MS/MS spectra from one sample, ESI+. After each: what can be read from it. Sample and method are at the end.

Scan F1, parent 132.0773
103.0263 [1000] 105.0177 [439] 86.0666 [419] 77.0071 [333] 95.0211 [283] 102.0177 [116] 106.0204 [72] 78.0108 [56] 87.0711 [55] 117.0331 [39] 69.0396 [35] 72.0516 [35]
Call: The ion is C4H10N3O2+. This scan alone may not settle the call. Some main peaks are unassigned, so the spectrum may be mixed. Elutes at 0.4 min.

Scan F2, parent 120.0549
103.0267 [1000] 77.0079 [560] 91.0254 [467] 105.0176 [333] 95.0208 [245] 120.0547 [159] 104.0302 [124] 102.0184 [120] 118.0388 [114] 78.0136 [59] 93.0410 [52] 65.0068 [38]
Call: Unassigned. Elutes at 0.6 min.

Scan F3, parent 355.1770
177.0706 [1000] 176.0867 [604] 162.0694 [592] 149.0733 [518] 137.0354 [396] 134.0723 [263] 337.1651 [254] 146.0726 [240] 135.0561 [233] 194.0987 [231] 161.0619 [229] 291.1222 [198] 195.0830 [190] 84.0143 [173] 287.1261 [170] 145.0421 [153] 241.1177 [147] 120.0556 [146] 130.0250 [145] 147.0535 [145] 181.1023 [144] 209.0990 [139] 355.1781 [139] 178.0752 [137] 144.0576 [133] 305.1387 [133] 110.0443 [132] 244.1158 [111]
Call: Neutral losses: H2O to 337.1651. Low-mass fragments fit 120.0556 C6H6N3+. Elutes at 0.6 min.

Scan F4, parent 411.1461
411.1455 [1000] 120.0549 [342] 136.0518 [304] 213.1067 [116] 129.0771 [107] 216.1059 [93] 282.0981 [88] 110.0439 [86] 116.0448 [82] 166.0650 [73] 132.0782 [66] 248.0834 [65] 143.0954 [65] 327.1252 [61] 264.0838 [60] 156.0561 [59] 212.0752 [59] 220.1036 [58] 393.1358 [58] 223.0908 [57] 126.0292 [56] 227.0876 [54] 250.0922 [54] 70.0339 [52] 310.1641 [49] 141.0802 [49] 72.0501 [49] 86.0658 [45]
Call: Neutral losses: H2O to 393.1358. Low-mass fragments fit 120.0549 C6H6N3+. Elutes at 0.6 min.

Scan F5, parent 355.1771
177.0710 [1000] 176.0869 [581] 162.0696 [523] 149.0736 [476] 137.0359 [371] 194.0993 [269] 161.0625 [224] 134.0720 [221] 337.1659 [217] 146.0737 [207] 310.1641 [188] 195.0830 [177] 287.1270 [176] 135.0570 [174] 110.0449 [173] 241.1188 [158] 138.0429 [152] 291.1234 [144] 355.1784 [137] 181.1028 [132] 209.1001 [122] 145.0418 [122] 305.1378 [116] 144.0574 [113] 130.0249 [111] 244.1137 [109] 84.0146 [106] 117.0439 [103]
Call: Neutral losses: H2O to 337.1659. Low-mass fragments fit 117.0439 C7H5N2+. Elutes at 0.7 min.

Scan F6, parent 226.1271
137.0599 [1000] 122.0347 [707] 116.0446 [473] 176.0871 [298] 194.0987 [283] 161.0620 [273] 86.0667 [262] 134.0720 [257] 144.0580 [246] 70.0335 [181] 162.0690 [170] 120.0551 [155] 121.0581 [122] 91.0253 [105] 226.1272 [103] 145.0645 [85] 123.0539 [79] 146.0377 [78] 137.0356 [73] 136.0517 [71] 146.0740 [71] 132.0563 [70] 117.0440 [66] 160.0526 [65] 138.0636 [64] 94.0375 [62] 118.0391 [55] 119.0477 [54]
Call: No annotation. Elutes at 0.7 min.

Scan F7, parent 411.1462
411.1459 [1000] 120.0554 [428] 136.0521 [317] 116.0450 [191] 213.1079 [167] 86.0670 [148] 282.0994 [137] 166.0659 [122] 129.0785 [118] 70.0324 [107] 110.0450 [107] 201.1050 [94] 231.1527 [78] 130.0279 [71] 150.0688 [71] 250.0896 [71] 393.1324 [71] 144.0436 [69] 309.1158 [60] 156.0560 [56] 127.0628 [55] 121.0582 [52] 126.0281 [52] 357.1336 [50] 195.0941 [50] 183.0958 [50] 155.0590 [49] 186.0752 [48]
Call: Low-mass fragments fit 166.0659 C12H8N+, 120.0554 C6H6N3+. Formula candidates: C16H23N6O5S+, score 0.12. Elutes at 0.7 min.

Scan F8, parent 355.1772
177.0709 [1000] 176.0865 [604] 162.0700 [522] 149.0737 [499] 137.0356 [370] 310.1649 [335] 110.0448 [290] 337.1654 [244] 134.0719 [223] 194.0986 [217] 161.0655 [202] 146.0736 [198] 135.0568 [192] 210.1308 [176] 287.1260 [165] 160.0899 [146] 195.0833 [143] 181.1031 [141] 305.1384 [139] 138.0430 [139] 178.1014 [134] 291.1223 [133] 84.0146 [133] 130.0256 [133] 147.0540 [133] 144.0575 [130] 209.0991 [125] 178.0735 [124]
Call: Neutral losses: H2O to 337.1654. Elutes at 0.7 min.

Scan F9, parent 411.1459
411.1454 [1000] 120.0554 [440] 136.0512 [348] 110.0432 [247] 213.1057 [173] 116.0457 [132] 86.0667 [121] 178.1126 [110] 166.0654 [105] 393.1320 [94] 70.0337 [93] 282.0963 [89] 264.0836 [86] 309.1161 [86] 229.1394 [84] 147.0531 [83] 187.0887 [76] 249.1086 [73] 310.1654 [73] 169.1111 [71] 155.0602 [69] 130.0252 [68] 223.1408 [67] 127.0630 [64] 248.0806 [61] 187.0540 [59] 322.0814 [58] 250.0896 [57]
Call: Low-mass fragments fit 120.0554 C6H6N3+. Elutes at 0.7 min.

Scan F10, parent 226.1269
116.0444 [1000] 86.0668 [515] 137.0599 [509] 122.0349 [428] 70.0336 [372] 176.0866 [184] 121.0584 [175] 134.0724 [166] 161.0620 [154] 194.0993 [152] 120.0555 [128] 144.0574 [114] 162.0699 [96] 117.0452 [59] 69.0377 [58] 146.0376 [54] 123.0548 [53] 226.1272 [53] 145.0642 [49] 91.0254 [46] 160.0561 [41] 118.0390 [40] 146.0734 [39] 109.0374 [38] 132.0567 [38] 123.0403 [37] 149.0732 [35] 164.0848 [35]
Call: Neutral losses: CH4O to 194.0993. Elutes at 0.7 min.

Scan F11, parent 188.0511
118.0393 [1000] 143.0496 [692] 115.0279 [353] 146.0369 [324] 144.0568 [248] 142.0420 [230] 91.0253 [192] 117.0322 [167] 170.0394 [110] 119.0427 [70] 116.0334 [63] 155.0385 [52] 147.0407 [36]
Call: Neutral losses: H2O to 170.0394. Elutes at 0.8 min.

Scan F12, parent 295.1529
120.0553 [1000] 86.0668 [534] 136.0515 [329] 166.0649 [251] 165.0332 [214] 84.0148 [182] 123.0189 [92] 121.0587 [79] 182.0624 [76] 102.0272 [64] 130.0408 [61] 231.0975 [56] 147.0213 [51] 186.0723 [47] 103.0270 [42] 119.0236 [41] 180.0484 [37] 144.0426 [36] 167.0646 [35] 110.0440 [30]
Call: Low-mass fragments fit 120.0553 C6H6N3+. Elutes at 0.9 min.

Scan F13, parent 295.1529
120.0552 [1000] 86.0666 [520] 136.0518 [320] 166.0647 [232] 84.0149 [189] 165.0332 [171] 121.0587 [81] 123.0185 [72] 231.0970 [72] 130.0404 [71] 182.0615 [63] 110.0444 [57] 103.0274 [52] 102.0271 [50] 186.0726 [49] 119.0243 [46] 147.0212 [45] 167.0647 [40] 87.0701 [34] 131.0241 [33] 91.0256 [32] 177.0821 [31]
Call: Low-mass fragments fit 120.0552 C6H6N3+. Elutes at 0.9 min.

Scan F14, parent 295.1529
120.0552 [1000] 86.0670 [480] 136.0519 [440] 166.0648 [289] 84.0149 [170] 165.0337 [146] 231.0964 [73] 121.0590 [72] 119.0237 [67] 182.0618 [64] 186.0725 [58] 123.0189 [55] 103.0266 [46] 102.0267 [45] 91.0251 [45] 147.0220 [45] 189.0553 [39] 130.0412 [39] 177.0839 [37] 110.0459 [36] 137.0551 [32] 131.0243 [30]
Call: Low-mass fragments fit 120.0552 C6H6N3+. Elutes at 1.0 min.

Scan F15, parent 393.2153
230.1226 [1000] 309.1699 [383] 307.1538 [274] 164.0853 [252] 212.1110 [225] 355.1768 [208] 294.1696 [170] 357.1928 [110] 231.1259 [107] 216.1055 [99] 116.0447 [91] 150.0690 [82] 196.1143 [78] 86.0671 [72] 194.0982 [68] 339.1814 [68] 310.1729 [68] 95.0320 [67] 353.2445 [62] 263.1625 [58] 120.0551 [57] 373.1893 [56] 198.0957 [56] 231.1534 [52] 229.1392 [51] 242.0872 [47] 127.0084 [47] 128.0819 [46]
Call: Neutral losses: 2 H2O to 357.1928. Low-mass fragments fit 120.0551 C6H6N3+. Elutes at 1.0 min.

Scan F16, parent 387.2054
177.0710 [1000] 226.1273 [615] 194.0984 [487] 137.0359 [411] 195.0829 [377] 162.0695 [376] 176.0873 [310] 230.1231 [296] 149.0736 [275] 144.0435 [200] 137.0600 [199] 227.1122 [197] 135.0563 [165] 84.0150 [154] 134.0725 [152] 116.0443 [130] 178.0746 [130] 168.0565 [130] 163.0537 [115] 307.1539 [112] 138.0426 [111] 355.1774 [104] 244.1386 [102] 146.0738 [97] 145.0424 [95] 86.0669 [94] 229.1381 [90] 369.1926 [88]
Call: Neutral losses: CH4O to 355.1774. Elutes at 1.0 min.

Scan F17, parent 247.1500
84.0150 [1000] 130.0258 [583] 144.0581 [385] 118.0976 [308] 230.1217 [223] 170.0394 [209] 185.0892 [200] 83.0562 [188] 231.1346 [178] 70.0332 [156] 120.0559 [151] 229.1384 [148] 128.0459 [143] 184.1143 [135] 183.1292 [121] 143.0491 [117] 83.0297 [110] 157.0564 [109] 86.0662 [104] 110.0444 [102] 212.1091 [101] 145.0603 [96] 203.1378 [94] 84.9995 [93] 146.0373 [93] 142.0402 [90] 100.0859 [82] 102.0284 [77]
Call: Neutral losses: NH3 to 230.1217, H2O to 229.1384. Low-mass fragments fit 118.0976 C4H12N3O+. Elutes at 1.0 min.

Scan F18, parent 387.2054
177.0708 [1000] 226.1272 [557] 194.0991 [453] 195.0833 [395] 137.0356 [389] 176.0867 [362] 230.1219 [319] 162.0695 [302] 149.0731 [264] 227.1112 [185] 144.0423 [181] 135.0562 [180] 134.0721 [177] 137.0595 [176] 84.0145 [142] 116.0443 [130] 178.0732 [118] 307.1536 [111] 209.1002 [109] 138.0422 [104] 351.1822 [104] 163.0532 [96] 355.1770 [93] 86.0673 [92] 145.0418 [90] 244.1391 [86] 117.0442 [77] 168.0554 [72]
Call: Neutral losses: 2 H2O to 351.1822. Low-mass fragments fit 168.0554 C10H6N3+, 117.0442 C7H5N2+. Elutes at 1.0 min.

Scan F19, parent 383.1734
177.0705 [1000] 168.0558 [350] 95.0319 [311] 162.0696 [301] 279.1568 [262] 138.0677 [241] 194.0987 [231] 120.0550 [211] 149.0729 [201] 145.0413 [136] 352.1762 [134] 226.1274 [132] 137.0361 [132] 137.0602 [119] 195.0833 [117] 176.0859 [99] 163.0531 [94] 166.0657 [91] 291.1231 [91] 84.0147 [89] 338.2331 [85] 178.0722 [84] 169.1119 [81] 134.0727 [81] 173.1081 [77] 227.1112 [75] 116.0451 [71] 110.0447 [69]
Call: Low-mass fragments fit 137.0602 C8H9O2+, 120.0550 C6H6N3+. Elutes at 1.0 min.

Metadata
Source given for the study: Several mushrooms species
Mass spectrometer: impact HD
Study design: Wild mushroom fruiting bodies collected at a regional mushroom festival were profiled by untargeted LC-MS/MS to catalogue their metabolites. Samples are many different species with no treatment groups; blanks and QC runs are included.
Sample: material: mushroom fruiting body tissue; setting: wild collected, mushroom festival, rural; extract: methanol
Project: Mount Pisgah Mushrooms 2019 Samples
Keywords: Mushrooms, Mount Pisgah
MassIVE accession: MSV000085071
